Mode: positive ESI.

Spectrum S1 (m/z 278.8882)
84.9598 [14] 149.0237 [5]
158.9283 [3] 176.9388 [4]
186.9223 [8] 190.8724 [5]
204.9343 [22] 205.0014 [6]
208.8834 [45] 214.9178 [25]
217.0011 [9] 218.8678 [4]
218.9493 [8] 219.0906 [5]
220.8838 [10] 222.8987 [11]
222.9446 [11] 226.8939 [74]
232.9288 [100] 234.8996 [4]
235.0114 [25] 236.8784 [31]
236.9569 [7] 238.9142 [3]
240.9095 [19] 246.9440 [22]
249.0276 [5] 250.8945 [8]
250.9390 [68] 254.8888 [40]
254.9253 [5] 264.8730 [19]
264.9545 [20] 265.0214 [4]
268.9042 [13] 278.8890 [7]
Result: Reads as inorganic or metal-containing ion. Elutes at 1514 s.

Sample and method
MS platform: Q Exactive HF
Extract: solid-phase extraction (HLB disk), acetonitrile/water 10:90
Setting: river, Luxembourg monitoring
Material: river surface water
Method: LC-HRMS Q Exactive HF, positive mode
Study: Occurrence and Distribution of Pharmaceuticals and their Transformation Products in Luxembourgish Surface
